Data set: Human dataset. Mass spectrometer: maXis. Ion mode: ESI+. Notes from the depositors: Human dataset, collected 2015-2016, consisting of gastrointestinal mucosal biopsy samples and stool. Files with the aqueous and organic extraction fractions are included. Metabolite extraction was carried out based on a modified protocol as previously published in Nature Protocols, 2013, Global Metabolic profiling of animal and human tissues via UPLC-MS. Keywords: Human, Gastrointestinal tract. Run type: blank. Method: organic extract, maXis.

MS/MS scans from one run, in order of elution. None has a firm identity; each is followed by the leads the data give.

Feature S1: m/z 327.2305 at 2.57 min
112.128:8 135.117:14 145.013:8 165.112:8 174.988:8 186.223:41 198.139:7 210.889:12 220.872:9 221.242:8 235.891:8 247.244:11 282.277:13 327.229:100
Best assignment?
Ion formula probably C22H31O2+.

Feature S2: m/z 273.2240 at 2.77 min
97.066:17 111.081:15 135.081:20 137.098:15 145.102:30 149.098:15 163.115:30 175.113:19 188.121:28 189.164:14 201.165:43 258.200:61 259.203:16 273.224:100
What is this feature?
No confident match or formula.

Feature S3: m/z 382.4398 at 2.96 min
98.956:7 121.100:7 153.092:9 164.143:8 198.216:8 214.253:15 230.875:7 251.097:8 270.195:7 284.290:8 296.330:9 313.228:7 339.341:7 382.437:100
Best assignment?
Ion formula probably C26H56N+.

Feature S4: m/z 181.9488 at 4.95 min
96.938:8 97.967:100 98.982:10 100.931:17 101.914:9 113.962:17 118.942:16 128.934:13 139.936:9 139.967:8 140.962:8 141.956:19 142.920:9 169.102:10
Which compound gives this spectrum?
Likely inorganic or metal-containing ion. A better scan would help confirm this. Estimated probability 0.78.

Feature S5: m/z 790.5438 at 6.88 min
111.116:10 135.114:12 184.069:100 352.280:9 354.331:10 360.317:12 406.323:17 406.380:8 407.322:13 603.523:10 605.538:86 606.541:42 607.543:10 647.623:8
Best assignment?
Small ions: 111.116 C8H15+.

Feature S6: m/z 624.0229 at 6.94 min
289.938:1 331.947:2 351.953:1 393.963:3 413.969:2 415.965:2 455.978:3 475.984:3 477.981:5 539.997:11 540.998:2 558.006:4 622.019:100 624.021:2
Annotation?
Likely inorganic or metal-containing ion. A better scan would help confirm this. Estimated probability 0.77.

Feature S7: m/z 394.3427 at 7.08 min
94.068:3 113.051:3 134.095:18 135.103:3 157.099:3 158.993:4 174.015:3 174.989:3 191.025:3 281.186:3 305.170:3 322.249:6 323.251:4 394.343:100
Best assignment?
Ion formula probably C28H44N+. A better scan would help confirm this.

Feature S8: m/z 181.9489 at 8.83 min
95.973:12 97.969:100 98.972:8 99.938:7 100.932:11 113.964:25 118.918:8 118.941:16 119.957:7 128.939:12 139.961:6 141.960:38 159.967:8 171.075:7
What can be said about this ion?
Likely inorganic or metal-containing ion. Estimated probability 0.80.

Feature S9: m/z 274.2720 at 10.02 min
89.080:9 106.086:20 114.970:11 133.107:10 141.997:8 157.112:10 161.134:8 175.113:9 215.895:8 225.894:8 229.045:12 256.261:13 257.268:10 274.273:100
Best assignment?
Ion formula probably C16H36NO2+. A better scan would help confirm this.

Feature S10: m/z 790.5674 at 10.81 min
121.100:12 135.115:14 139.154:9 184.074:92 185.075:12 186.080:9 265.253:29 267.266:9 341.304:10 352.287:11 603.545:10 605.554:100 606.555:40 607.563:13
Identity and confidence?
Unassigned.

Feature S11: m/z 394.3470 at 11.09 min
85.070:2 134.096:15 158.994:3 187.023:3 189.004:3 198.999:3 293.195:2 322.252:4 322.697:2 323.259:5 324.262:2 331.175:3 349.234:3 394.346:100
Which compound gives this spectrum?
[M+H]+ of C28H43N; a weak lead is DODPA, CC(C)(C)CC(C)(C)c1ccc(Nc2ccc(C(C)(C)CC(C)(C)C)cc2)cc1 or something close to it.

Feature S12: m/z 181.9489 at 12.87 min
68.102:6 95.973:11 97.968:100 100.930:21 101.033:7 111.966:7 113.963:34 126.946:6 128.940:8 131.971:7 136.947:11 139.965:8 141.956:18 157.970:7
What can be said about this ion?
Likely inorganic or metal-containing ion. Estimated probability 0.80.

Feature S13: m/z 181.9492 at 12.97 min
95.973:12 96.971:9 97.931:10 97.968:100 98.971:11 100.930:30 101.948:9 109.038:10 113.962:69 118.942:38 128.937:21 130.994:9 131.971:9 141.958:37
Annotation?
Likely inorganic or metal-containing ion. Estimated probability 0.80.

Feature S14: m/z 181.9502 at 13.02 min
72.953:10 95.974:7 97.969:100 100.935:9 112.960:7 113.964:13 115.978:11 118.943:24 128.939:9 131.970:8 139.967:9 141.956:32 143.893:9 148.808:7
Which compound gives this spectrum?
Likely inorganic or metal-containing ion. Estimated probability 0.80.

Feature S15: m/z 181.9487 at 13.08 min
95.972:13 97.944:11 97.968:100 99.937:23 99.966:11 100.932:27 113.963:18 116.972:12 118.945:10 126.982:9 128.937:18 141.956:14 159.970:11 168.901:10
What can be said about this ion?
Likely inorganic or metal-containing ion. Estimated probability 0.80.

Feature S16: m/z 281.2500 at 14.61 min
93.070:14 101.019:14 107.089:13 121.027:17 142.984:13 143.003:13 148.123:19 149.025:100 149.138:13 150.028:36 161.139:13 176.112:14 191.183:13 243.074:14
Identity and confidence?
Small ions: 93.070 C7H9+.

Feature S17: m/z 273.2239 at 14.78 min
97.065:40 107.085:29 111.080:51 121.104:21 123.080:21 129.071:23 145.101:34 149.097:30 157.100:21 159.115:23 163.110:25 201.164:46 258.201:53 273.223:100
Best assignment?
Unknown.

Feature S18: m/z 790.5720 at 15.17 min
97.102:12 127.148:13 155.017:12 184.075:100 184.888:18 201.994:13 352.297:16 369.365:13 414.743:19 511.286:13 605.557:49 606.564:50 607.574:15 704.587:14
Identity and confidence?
Tentatively the lipid PC O-38:6;O (C46H82NO8P, [M+H-H2O]+).

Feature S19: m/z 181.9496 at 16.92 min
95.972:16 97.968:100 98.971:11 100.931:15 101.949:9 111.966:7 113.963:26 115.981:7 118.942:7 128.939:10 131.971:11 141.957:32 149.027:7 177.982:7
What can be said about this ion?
Likely inorganic or metal-containing ion. Estimated probability 0.80.

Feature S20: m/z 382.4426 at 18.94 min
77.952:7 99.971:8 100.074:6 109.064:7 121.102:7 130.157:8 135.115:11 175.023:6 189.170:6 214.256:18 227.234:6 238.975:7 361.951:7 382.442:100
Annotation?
Small ions: 121.102 C9H13+.
